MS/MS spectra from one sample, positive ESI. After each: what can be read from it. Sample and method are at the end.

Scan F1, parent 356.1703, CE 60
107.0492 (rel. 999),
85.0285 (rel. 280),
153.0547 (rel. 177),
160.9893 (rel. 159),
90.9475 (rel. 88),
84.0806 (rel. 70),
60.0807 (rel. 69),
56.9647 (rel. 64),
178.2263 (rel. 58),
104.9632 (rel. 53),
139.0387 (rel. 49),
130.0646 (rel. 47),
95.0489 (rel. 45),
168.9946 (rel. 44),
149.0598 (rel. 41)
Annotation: Best ion formula, uncertain: C17H26NO7+.
Peak formulas, by exact mass: 153.0547 = C8H9O3+; 149.0598 = C9H9O2+; 139.0387 = C7H7O3+; 130.0646 = C9H8N+; 107.0492 = C7H7O+; 95.0489 = C6H7O+; 85.0285 = C4H5O2+; 84.0806 = C5H10N+; 60.0807 = C3H10N+

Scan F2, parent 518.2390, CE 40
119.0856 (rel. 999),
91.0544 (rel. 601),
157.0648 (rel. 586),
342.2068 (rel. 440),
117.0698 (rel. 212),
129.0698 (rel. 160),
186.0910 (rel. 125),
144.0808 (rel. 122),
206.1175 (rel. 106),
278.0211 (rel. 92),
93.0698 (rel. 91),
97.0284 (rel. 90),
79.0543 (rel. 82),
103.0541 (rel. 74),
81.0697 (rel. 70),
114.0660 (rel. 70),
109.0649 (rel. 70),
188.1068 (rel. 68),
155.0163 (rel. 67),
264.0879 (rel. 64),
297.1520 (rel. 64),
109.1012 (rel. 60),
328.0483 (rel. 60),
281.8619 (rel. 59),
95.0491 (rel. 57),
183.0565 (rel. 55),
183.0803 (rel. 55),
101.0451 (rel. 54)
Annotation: Best ion formula, uncertain: C27H36NO9+.
Peak formulas, by exact mass: 342.2068 = C21H28NO3+; 264.0879 = C13H14NO5+; 206.1175 = C12H16NO2+; 188.1068 = C12H14NO+; 186.0910 = C12H12NO+; 183.0803 = C13H11O+; 157.0648 = C11H9O+; 144.0808 = C10H10N+; 129.0698 = C10H9+; 119.0856 = C9H11+; 117.0698 = C9H9+; 109.1012 = C8H13+; 109.0649 = C7H9O+; 103.0541 = C8H7+; 97.0284 = C5H5O2+; 95.0491 = C6H7O+; 93.0698 = C7H9+; 91.0544 = C7H7+; 81.0697 = C6H9+; 79.0543 = C6H7+

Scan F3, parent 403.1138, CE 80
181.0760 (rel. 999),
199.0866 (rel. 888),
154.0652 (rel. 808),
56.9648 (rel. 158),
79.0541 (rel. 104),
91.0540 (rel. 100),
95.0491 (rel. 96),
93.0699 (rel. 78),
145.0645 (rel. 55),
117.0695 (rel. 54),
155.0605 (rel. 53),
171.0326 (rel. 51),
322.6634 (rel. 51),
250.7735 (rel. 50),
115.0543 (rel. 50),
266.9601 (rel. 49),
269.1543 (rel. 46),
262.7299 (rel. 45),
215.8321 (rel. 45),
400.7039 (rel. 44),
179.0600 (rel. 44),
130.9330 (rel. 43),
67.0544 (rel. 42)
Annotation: Ion C19H19N2O8+, likely [M+H]+ of C19H18N2O8; structure open. This scan alone may not settle the call.
Peak formulas, by exact mass: 199.0866 = C12H11N2O+; 181.0760 = C12H9N2+; 179.0600 = C12H7N2+; 155.0605 = C10H7N2+; 154.0652 = C11H8N+; 145.0645 = C10H9O+; 117.0695 = C9H9+; 115.0543 = C9H7+; 95.0491 = C6H7O+; 93.0699 = C7H9+; 91.0540 = C7H7+; 79.0541 = C6H7+; 67.0544 = C5H7+
Ranked candidates for C19H18N2O8 [M+H]+: Cc1nc(C(=O)OC2OC(C(=O)O)C(O)C(O)C2O)cc2c1[nH]c1ccccc12 (in silico) 0.12; something else 0.88

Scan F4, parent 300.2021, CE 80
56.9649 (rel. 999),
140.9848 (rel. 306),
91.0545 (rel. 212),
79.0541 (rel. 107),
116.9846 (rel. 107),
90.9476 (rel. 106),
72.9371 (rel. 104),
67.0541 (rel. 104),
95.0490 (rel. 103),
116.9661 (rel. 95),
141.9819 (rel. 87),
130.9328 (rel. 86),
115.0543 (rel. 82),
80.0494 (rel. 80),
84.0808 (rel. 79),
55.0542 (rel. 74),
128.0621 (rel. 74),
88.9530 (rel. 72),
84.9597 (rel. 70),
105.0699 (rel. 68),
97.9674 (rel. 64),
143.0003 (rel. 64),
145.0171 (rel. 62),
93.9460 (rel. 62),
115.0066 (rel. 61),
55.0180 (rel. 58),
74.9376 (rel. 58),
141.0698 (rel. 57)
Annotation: Best ion formula, uncertain: C12H30NO7+. This scan alone may not settle the call. Some main peaks are unassigned, so the spectrum may be mixed.

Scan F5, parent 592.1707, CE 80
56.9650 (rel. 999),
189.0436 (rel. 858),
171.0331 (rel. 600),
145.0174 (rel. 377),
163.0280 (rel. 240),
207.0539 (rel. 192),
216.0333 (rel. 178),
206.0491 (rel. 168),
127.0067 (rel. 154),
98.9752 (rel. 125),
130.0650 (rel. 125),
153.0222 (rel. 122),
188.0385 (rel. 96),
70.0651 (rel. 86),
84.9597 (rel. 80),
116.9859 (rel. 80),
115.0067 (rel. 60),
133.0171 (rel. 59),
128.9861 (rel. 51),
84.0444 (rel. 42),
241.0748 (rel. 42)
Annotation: Small ions: 130.0650 C9H8N+, 70.0651 C4H8N+. No formula scored well. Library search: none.

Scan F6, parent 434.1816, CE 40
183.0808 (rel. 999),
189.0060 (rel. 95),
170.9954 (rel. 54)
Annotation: Best ion formula, uncertain: C22H28NO8+. This scan alone may not settle the call.
Peak formulas, by exact mass: 183.0808 = C13H11O+

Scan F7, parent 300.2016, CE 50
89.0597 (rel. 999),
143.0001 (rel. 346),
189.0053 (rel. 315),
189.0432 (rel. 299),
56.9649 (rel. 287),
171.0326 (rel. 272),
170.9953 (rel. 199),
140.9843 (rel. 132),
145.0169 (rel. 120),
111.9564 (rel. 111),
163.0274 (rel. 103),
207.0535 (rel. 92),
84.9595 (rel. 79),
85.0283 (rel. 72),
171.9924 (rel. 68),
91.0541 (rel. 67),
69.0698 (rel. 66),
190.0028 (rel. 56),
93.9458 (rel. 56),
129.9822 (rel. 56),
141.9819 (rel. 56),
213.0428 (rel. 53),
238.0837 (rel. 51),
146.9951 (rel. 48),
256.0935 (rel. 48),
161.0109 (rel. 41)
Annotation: The ion is C12H30NO7+. This scan alone may not settle the call. Some main peaks are unassigned, so the spectrum may be mixed.

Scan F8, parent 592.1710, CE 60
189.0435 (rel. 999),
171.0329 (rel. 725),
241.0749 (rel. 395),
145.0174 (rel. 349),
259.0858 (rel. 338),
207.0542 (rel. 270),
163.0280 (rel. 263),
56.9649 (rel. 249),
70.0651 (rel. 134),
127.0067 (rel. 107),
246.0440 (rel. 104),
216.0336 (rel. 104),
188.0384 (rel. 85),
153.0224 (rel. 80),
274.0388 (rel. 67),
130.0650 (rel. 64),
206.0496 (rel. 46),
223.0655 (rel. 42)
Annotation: Small ions: 130.0650 C9H8N+, 70.0651 C4H8N+. No formula scored well. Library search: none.

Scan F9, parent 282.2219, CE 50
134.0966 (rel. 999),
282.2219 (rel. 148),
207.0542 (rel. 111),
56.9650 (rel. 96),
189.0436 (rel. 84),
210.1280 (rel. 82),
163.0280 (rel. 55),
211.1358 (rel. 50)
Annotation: [M+H]+ of C20H27N; best candidate, uncertain: DBDPA, CC(C)(C)c1ccc(Nc2ccc(C(C)(C)C)cc2)cc1.
Peak formulas, by exact mass: 282.2219 = C20H28N+ precursor; 210.1280 = C15H16N+ (C5H12 lost); 134.0966 = C9H12N+
Ranked candidates for C20H27N [M+H]+: DBDPA, CC(C)(C)c1ccc(Nc2ccc(C(C)(C)C)cc2)cc1 0.57; N-phenyl-4-(2,4,4-trimethylpentan-2-yl)aniline, CC(C)(C)CC(C)(C)c1ccc(Nc2ccccc2)cc1 0.04; something else 0.39

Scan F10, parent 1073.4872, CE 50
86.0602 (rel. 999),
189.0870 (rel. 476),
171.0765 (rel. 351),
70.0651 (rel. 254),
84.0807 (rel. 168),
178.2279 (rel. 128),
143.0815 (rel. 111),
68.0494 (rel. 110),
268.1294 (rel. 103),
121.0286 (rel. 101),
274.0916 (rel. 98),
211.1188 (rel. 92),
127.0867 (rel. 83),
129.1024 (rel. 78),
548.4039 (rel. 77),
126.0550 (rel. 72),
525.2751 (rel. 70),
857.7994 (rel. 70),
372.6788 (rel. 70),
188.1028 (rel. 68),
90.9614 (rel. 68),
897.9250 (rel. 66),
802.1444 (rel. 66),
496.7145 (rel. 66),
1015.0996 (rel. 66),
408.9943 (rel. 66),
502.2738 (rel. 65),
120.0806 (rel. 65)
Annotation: Small ions: 171.0765 C7H11N2O3+, 143.0815 C6H11N2O2+, 129.1024 C6H13N2O+, 127.0867 C6H11N2O+, 126.0550 C6H8NO2+, 120.0806 C8H10N+, 86.0602 C4H8NO+, 84.0807 C5H10N+, 70.0651 C4H8N+, 68.0494 C4H6N+. No formula scored well. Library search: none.

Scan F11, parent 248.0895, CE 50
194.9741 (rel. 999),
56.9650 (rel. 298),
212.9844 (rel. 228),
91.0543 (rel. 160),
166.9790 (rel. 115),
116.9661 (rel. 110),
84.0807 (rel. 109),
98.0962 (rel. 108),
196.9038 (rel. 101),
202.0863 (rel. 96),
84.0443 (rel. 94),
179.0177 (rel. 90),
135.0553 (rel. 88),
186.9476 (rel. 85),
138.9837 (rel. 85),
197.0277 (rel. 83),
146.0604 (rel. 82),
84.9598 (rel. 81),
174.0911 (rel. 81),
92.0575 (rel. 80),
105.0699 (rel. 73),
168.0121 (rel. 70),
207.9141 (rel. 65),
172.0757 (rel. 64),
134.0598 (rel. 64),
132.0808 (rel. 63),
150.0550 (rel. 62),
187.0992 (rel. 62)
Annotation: Best ion formula, uncertain: C11H15NNaO4+. This scan alone may not settle the call. Some main peaks are unassigned, so the spectrum may be mixed.

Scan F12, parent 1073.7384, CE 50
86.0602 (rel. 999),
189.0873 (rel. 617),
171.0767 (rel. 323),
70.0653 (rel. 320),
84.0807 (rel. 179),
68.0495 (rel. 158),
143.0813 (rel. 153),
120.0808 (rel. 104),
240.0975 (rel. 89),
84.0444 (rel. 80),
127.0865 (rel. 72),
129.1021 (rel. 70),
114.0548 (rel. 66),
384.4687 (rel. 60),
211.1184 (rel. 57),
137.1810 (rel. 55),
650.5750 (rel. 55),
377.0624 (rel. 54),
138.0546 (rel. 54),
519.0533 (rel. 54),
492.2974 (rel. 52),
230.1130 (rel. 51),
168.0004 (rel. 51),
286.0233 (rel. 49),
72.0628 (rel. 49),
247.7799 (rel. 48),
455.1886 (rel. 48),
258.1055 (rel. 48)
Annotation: Small ions: 171.0767 C7H11N2O3+, 143.0813 C6H11N2O2+, 129.1021 C6H13N2O+, 127.0865 C6H11N2O+, 120.0808 C8H10N+, 114.0548 C5H8NO2+, 86.0602 C4H8NO+, 84.0807 C5H10N+, 84.0444 C4H6NO+, 70.0653 C4H8N+, 68.0495 C4H6N+. No formula scored well. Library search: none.

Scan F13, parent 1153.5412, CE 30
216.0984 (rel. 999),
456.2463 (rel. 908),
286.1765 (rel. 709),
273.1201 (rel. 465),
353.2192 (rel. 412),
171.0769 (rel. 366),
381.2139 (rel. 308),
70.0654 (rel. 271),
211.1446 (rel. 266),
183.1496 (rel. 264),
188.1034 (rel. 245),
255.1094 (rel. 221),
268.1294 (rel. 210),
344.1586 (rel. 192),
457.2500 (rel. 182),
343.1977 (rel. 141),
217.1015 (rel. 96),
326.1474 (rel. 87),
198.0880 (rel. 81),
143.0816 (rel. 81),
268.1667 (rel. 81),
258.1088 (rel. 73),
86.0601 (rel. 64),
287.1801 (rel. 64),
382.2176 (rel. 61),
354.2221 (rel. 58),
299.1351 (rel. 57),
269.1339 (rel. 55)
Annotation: Small ions: 171.0769 C7H11N2O3+, 143.0816 C6H11N2O2+, 86.0601 C4H8NO+, 70.0654 C4H8N+. No formula scored well. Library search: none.

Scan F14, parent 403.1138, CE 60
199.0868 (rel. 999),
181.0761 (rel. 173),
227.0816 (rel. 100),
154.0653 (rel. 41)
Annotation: Ion C19H19N2O8+, likely [M+H]+ of C19H18N2O8; structure open.
Peak formulas, by exact mass: 227.0816 = C13H11N2O2+; 199.0868 = C12H11N2O+; 181.0761 = C12H9N2+; 154.0653 = C11H8N+
Ranked candidates for C19H18N2O8 [M+H]+: Cc1nc(C(=O)OC2OC(C(=O)O)C(O)C(O)C2O)cc2c1[nH]c1ccccc12 (in silico) 0.16; something else 0.84

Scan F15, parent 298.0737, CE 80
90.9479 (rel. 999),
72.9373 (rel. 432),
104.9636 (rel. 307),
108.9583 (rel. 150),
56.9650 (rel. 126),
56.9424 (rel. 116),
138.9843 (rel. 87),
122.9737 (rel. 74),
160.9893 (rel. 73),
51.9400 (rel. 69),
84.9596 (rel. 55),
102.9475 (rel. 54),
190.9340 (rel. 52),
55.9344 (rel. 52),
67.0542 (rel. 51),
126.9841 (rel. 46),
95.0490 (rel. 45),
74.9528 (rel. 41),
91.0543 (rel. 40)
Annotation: Reads as iron adduct ion (FeC12H20NO4+).

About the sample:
Species named by the depositors: Homo sapiens
Data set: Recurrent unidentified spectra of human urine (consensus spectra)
